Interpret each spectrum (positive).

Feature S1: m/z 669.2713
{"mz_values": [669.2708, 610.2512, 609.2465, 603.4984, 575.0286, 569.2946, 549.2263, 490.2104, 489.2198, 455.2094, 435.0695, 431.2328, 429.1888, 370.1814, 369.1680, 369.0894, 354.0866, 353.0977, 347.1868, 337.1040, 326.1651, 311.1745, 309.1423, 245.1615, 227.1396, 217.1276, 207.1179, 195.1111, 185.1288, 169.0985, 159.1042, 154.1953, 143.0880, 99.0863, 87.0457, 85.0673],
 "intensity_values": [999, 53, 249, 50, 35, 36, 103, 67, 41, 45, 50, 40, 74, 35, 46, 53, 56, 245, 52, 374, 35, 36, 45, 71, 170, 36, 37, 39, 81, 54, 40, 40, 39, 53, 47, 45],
 "ann": ["precursor", "", "", "", "", "", "", "", "C19H37O14+", "", "", "", "C22H30NaO7+", "", "C20H26NaO5+", "", "", "", "C20H27O5+", "", "", "", "", "", "C14H20NaO+", "", "", "", "", "", "", "", "", "", "", ""]}
Annotation: Best ion formula, uncertain: C30H46NaO15+. A better scan would help confirm this. Observed at 274 s.

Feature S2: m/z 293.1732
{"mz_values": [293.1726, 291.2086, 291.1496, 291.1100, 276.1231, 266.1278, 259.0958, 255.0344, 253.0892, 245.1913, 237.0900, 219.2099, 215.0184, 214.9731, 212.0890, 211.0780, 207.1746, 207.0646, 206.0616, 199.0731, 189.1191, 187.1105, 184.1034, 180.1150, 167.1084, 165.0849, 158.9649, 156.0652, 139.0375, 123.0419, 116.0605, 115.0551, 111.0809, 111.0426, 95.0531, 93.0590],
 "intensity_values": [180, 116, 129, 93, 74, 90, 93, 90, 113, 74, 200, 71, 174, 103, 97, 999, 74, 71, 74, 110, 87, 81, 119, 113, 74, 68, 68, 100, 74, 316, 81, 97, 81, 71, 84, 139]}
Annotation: Best ion formula, uncertain: C15H26NaO4+. A better scan would help confirm this. Some main peaks are unassigned, so the spectrum may be mixed. Observed at 262 s.

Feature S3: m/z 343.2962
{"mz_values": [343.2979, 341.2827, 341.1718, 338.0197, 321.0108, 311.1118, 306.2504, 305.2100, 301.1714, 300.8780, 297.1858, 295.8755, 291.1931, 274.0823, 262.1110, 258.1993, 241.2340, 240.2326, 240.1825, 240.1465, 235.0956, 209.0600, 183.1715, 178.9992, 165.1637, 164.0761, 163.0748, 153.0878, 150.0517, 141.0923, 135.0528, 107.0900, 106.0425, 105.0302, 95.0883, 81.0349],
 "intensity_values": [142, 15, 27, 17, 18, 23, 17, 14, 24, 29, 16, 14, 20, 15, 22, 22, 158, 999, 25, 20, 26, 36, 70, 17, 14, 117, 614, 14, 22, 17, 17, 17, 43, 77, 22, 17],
 "ann": ["precursor", "", "", "", "", "", "", "", "", "", "", "", "", "", "", "", "", "C15H30NO+", "", "", "", "", "", "", "", "", "C10H11O2+", "", "", "", "", "", "", "C2H5N2O3+", "", ""]}
Annotation: Best ion formula, uncertain: C19H39N2O3+. A better scan would help confirm this. Observed at 269 s.

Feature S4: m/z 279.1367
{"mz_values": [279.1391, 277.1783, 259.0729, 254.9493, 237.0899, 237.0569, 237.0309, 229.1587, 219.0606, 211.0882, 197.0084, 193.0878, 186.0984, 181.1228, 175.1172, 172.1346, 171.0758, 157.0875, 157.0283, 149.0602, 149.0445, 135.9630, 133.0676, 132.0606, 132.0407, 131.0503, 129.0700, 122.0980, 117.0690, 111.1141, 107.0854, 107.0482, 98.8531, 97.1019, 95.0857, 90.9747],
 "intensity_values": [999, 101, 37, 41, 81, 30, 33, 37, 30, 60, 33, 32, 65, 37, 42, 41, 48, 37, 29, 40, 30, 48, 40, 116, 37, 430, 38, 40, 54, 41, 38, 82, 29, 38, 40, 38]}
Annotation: Best ion formula, uncertain: C19H19O2+. A better scan would help confirm this. Observed at 269 s.

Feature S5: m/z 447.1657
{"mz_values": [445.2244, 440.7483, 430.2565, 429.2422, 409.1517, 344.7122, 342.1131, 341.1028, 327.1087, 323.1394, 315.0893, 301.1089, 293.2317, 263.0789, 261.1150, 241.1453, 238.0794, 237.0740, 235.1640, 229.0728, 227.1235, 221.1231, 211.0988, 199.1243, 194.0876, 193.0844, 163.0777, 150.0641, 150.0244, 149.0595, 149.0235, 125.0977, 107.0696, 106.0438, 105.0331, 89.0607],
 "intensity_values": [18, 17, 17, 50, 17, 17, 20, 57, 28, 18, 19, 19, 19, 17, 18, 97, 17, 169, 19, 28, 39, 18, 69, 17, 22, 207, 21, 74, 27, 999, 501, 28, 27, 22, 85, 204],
 "ann": ["", "", "", "", "", "", "", "C19H17O6+", "", "", "", "", "", "", "", "", "", "", "", "", "", "", "", "", "", "", "", "", "", "C9H9O2+", "C8H5O3+", "", "", "", "C7H5O+", ""]}
Annotation: Best ion formula, uncertain: C23H27O9+. A better scan would help confirm this. Observed at 266 s.
Candidates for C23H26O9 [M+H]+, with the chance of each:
O=C(OCCOCCOCCOCCOC(=O)c1ccccc1C(=O)O)c1ccccc1 (in silico): 0.09
O=C(OCCOCCOC(=O)c1ccccc1C(=O)OCCOCCO)c1ccccc1 (in silico): 0.05
other: 0.86

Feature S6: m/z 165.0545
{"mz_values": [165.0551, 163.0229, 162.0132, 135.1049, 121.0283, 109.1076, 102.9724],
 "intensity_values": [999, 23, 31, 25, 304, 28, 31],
 "ann": ["precursor", "", "", "", "C7H5O2+ loss of C2H4O", "", ""]}
Annotation: Ion formula C9H9O3+; adduct and structure open. A better scan would help confirm this. Observed at 267 s.

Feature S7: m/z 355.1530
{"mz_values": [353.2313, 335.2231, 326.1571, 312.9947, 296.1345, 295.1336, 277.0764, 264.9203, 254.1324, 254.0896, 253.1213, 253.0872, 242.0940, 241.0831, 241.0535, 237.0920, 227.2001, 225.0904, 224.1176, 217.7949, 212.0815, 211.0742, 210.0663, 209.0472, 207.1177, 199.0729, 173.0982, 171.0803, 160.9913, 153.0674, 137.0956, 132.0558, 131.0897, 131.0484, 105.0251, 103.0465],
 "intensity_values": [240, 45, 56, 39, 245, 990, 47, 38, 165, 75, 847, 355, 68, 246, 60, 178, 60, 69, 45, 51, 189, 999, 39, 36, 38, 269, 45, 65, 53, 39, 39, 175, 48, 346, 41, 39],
 "ann": ["", "", "", "", "", "C19H19O3+ loss of C2H4O2", "", "", "", "", "C17H17O2+", "", "", "", "", "C16H13O2+", "", "C15H13O2+", "", "", "", "C14H11O2+", "", "", "", "", "", "C12H11O+", "", "", "", "C9H8O+•", "", "C9H7O+", "", ""]}
Annotation: Best ion formula, uncertain: C21H23O5+. Observed at 263 s.

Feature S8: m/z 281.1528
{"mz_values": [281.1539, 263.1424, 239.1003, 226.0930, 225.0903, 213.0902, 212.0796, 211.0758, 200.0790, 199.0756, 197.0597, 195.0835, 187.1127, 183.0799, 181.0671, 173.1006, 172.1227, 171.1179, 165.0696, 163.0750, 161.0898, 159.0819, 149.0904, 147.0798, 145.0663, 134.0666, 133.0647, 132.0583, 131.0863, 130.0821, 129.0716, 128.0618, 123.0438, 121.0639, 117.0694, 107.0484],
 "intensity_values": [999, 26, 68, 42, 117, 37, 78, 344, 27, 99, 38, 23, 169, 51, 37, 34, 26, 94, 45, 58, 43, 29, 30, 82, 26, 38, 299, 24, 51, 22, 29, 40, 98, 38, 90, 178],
 "ann": ["precursor", "C19H19O+ loss of H2O", "", "", "C15H13O2+ loss of C4H8", "C14H13O2+ loss of C5H8", "", "C14H11O2+ loss of C5H10", "", "C13H11O2+ loss of C6H10", "C13H9O2+ loss of C6H12", "", "", "C13H11O+ loss of C6H10O", "", "", "", "", "C13H9+", "C10H11O2+", "", "", "", "C10H11O+", "", "", "C9H9O+", "", "C10H11+", "", "", "C10H8+•", "C7H7O2+", "C8H9O+", "C9H9+", "C7H7O+"]}
Annotation: Likely formula C19H20O2 ([M+H]+, ion C19H21O2+). Observed at 264 s.
Candidates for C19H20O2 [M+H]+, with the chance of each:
Oc1ccc2cc1Oc1ccc(cc1)CCCC=CCC2: 0.46
other: 0.54

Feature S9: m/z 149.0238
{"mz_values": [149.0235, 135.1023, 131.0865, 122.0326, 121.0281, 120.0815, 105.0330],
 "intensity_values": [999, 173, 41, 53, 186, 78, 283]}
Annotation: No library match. No formula scored well. Losses from the precursor: CO to 121.0281, CO2 to 105.0330. Observed at 271 s.

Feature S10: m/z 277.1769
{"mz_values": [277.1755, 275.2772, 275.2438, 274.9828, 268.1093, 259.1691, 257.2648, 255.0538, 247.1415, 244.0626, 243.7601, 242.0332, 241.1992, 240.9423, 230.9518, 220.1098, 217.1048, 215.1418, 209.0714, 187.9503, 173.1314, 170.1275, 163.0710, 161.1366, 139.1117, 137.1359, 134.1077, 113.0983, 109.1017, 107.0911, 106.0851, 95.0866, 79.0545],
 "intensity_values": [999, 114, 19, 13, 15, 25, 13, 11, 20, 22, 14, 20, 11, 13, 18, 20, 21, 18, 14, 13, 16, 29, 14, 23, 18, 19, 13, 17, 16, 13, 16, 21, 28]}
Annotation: Best ion formula, uncertain: C15H26NaO3+. Observed at 277 s.

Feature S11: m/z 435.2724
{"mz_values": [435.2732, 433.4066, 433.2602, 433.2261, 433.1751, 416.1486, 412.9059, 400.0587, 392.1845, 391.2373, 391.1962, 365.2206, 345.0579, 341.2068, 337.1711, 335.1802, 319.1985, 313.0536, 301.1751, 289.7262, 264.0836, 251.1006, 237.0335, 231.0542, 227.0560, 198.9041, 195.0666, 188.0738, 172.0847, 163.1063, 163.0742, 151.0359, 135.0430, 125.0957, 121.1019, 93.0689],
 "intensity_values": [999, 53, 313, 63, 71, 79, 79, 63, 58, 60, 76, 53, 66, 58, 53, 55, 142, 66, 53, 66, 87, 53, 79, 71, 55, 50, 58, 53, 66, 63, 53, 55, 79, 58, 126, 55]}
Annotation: Best ion formula, uncertain: C25H39O6+. A better scan would help confirm this. Observed at 270 s.

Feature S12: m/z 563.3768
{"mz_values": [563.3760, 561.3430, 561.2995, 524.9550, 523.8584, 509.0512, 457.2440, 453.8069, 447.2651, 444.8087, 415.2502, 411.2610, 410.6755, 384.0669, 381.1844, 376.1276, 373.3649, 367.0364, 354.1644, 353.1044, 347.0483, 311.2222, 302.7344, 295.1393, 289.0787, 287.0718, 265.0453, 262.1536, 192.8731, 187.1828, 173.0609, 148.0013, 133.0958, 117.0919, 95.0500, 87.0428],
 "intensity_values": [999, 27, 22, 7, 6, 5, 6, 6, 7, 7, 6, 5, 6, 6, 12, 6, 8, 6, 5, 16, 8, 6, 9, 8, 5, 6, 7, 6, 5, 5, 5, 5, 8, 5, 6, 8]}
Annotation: Best ion formula, uncertain: C27H56NaO10+. This ion alone may not settle the call. Observed at 275 s.

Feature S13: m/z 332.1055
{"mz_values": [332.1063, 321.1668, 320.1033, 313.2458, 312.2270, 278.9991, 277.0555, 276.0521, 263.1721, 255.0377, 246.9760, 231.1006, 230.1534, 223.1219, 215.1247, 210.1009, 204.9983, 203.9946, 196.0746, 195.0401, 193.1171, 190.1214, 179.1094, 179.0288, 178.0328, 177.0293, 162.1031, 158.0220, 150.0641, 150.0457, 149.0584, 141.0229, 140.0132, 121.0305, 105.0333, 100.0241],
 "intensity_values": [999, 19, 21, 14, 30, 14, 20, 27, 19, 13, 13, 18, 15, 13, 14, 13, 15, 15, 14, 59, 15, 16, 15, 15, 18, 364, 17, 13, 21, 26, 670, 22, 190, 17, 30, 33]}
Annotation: Best ion formula, uncertain: C18H19ClNO3+. A better scan would help confirm this. Observed at 261 s.

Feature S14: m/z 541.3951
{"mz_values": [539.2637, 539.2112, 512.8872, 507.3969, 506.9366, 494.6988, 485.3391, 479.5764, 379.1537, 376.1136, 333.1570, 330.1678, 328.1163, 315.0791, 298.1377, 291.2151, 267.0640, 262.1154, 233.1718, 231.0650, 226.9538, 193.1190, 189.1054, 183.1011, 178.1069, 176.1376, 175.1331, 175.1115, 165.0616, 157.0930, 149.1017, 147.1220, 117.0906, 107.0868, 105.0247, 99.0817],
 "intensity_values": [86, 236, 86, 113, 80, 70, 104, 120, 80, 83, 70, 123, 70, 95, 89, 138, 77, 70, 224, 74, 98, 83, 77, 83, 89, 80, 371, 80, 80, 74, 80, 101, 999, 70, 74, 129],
 "ann": ["", "", "", "", "", "", "", "", "", "", "", "", "", "", "", "C15H31O5+", "", "", "", "", "", "", "", "C10H15O3+", "", "", "C9H19O3+", "C12H15O+", "", "", "", "", "C6H13O2+", "", "", ""]}
Annotation: Likely PPG (9), CC(O)COC(C)COC(C)COC(C)COC(C)COC(C)COC(C)COC(C)COC(C)CO (C27H56O10, [M+H]+). Likely class: Organooxygen compounds. Observed at 275 s.
Candidates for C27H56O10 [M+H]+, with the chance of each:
PPG (9), CC(O)COC(C)COC(C)COC(C)COC(C)COC(C)COC(C)COC(C)COC(C)CO: 0.83
other: 0.17

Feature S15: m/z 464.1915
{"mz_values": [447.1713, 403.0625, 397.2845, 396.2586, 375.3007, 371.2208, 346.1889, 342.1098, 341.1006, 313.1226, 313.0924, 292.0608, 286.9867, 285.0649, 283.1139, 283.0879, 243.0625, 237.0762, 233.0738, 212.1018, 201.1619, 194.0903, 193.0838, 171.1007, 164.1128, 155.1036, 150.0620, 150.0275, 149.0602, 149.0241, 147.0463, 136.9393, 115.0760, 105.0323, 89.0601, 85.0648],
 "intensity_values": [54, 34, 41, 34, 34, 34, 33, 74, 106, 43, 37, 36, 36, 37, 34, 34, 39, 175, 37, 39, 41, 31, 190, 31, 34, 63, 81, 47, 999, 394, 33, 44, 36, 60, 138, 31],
 "ann": ["", "", "", "", "", "", "", "", "", "C22H17O2+", "", "", "", "", "", "", "", "C12H13O5+", "", "", "", "", "", "", "", "", "", "", "C9H9O2+", "", "", "", "", "", "C4H9O2+", ""]}
Annotation: Likely formula C23H26O9 ([M+NH4]+, ion C23H30NO9+). A better scan would help confirm this. Observed at 266 s.

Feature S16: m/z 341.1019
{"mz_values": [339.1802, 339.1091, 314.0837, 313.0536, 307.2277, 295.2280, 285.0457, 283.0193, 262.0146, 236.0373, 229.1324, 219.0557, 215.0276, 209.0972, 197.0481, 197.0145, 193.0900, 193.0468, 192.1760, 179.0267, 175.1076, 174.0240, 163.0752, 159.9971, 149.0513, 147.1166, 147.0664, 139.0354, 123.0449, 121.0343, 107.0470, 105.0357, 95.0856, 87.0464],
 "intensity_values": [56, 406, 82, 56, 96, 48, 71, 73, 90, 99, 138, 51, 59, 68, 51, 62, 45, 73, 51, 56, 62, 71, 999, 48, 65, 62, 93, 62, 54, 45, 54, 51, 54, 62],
 "ann": ["", "", "", "", "", "", "", "", "", "", "", "", "", "", "", "", "", "", "", "", "", "", "C10H11O2+", "", "", "", "", "", "", "", "", "", "C7H11+", ""]}
Annotation: Best ion formula, uncertain: C19H17O6+. A better scan would help confirm this. Observed at 266 s.

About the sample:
Organism: Homo sapiens
Mass spectrometer: maXis
Material: feces
Project: Danone fermentation study
